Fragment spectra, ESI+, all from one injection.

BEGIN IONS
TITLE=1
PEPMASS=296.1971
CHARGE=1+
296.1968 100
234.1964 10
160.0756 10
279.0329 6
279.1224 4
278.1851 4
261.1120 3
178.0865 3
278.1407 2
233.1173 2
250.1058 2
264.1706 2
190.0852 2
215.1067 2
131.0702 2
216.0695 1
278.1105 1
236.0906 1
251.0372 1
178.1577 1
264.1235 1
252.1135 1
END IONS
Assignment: Losses from the precursor: CH4O to 264.1706. Low-mass fragments fit 131.0702 C6H11O3+. Elutes at 5.1 min.

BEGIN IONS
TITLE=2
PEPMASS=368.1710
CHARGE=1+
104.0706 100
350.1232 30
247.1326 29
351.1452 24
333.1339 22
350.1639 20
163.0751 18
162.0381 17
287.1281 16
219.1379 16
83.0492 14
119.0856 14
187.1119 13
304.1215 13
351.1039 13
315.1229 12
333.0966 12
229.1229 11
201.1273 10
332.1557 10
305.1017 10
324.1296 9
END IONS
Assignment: Losses from the precursor: NH3 to 351.1452, H2O + NH3 to 333.1339. Low-mass fragments fit 119.0856 C9H11+, 104.0706 C4H10NO2+, 83.0492 C5H7O+. Elutes at 3.8 min.

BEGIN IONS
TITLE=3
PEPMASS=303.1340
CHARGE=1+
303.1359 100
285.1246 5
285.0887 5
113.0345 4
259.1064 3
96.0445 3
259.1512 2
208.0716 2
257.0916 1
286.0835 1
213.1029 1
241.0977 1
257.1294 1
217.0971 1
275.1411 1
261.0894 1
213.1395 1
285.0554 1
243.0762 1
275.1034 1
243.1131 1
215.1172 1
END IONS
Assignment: Losses from the precursor: C2H4 to 275.1034, CH2O2 to 257.1294, C2H6O to 257.0916, C2H4O2 to 243.1131. Low-mass fragments fit 113.0345 C4H5N2O2+, 96.0445 C5H6NO+. Elutes at 2.1 min.

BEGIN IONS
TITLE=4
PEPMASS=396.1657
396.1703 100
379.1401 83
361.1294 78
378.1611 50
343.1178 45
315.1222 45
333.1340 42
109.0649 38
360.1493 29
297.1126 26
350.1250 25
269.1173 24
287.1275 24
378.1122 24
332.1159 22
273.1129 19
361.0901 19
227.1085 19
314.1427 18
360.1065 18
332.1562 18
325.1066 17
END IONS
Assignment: Losses from the precursor: H2O + NH3 to 361.1294. Low-mass fragments fit 109.0649 C7H9O+. Elutes at 3.7 min.

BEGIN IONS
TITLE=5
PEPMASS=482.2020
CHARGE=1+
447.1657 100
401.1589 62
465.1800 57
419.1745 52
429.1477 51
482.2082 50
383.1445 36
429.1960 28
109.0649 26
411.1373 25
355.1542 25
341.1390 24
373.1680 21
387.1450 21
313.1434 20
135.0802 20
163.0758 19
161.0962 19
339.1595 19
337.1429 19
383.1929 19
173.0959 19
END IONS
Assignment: Low-mass fragments fit 135.0802 C9H11O+, 109.0649 C7H9O+. Elutes at 5.1 min.

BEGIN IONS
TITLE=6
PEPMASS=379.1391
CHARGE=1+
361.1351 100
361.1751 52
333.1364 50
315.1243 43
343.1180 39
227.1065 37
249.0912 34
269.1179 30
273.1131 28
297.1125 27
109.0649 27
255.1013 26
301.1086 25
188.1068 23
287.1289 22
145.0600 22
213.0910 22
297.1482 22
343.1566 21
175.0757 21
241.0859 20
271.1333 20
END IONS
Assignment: Losses from the precursor: 2 H2O to 343.1180. Low-mass fragments fit 109.0649 C7H9O+. Elutes at 3.7 min.

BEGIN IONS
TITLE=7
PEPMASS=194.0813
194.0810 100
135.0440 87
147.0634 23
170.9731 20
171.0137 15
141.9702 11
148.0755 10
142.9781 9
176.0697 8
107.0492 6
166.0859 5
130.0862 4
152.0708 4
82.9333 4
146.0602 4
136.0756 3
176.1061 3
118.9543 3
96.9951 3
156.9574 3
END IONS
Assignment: C10H12NO3+; most likely C10H11NO3 as [M+H]+. No structure assigned. Estimated probability 0.74. Elutes at 1.0 min.
Peaks:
  m/z 107.0492 C7H7O+
  m/z 135.0440 C8H7O2+
  m/z 146.0602 C9H8NO+
  m/z 148.0755 C9H10NO+
  m/z 152.0708 C8H10NO2+
  m/z 166.0859 C9H12NO2+
  m/z 176.0697 C10H10NO2+
  m/z 194.0810 C10H12NO3+ (precursor)
Possible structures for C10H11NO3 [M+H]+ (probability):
  4-(acetamidomethyl)benzoic acid, CC(=O)NCc1ccc(C(=O)O)cc1 0.15
  N-acetyldopamine quinone methide, CC(=O)NCC=C1C=CC(=O)C(O)=C1 0.03
  none of these 0.82

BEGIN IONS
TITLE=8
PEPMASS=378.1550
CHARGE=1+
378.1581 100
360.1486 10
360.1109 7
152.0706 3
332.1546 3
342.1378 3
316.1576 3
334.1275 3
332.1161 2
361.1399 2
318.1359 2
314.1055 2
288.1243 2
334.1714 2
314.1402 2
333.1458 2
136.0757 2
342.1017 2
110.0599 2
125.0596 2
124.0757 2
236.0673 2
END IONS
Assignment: Low-mass fragments fit 152.0706 C8H10NO2+, 136.0757 C8H10NO+, 125.0596 C7H9O2+, 124.0757 C7H10NO+, 110.0599 C6H8NO+. Elutes at 2.7 min.

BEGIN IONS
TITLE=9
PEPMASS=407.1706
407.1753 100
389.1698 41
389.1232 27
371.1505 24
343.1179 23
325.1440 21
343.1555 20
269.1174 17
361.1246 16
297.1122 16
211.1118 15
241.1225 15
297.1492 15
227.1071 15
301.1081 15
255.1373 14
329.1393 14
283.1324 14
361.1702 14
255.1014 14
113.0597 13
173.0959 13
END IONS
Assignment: Losses from the precursor: C6H12O6 to 227.1071. Low-mass fragments fit 113.0597 C6H9O2+. Elutes at 4.3 min.

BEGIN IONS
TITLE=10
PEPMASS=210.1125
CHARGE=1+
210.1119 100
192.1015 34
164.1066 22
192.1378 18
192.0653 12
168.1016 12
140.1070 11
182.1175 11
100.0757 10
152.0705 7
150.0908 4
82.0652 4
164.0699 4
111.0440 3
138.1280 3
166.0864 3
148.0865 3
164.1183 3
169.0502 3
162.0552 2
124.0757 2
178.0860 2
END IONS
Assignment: C11H16NO3+; most likely C11H15NO3 as [M+H]+. No structure assigned. Estimated probability 0.72. Elutes at 3.6 min.
Peaks:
  m/z 82.0652 C5H8N+
  m/z 100.0757 C5H10NO+
  m/z 111.0440 C6H7O2+
  m/z 124.0757 C7H10NO+
  m/z 138.1280 C9H16N+
  m/z 140.1070 C8H14NO+
  m/z 150.0908 C9H12NO+
  m/z 152.0705 C8H10NO2+
  m/z 162.0552 C9H8NO2+
  m/z 164.0699 C9H10NO2+
  m/z 164.1066 C10H14NO+
  m/z 166.0864 C9H12NO2+
  m/z 168.1016 C9H14NO2+
  m/z 178.0860 C10H12NO2+
  m/z 182.1175 C10H16NO2+
  m/z 192.1015 C11H14NO2+
  m/z 210.1119 C11H16NO3+ (precursor)

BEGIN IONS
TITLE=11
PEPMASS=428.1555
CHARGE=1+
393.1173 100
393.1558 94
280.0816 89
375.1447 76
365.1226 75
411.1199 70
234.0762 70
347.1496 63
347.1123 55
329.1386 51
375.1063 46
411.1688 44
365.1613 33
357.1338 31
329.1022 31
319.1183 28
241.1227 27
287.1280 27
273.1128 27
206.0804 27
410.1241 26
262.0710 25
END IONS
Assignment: Tentative composition C19H26NO10+. Estimated probability 0.82. Elutes at 4.0 min.
Peaks:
  m/z 206.0804 C11H12NO3+
  m/z 234.0762 C12H12NO4+
  m/z 241.1227 C16H17O2+
  m/z 262.0710 C13H12NO5+
  m/z 273.1128 C16H17O4+
  m/z 280.0816 C13H14NO6+
  m/z 287.1280 C17H19O4+
  m/z 319.1183 C17H19O6+
  m/z 329.1022 C18H17O6+
  m/z 347.1123 C18H19O7+
  m/z 365.1226 C18H21O8+
  m/z 375.1063 C19H19O8+
  m/z 393.1173 C19H21O9+

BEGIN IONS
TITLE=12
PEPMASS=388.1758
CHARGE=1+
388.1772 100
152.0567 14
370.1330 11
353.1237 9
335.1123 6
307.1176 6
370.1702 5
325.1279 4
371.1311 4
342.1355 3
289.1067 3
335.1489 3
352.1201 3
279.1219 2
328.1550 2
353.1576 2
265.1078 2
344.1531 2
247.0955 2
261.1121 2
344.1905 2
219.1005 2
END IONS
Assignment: Losses from the precursor: C2H4O2 to 328.1550. Elutes at 3.8 min.

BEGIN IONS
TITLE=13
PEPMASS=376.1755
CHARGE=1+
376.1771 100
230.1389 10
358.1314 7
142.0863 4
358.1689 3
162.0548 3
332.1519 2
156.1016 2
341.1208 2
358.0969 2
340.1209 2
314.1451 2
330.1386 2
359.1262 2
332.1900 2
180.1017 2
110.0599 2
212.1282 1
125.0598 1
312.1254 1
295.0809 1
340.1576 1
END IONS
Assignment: Tentative composition C20H26NO6+. Elutes at 2.8 min.

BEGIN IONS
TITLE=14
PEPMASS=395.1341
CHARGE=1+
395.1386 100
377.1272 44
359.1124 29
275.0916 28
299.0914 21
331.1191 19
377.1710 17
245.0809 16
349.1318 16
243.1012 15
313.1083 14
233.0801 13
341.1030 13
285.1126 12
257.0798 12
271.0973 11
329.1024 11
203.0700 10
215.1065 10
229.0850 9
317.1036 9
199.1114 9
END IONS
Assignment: Losses from the precursor: 2 H2O to 359.1124, 3 H2O to 341.1030, C6H10O5 to 233.0801. Elutes at 3.2 min.

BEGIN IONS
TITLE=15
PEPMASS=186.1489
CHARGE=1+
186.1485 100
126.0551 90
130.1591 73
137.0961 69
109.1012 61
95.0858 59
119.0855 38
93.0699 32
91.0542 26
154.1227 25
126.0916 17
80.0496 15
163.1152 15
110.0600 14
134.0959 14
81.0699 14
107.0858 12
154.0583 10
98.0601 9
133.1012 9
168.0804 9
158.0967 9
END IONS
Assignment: Ion formula C10H20NO2+; adduct and structure open. Estimated probability 0.99. Elutes at 5.9 min.
Peaks:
  m/z 80.0496 C5H6N+
  m/z 81.0699 C6H9+
  m/z 91.0542 C7H7+
  m/z 93.0699 C7H9+
  m/z 95.0858 C7H11+
  m/z 98.0601 C5H8NO+
  m/z 107.0858 C8H11+
  m/z 109.1012 C8H13+
  m/z 119.0855 C9H11+
  m/z 126.0916 C7H12NO+
  m/z 130.1591 C8H20N+
  m/z 133.1012 C10H13+
  m/z 134.0959 C9H12N+
  m/z 137.0961 C9H13O+
  m/z 154.1227 C9H16NO+
  m/z 186.1485 C10H20NO2+ (precursor)
Possible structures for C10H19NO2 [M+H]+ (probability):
  methyl 2-[1-(aminomethyl)cyclohexyl]acetate, COC(=O)CC1(CN)CCCCC1 0.11
  none of these 0.89

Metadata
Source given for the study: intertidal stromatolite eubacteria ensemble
MS platform: Q Exactive
Preparation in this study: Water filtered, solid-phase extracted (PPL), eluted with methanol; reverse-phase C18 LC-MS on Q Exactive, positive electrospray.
Extract: methanol (100%)
Material: pool water (dissolved organic matter)
Site: S1
Setting: stromatolite barrage pool
Method: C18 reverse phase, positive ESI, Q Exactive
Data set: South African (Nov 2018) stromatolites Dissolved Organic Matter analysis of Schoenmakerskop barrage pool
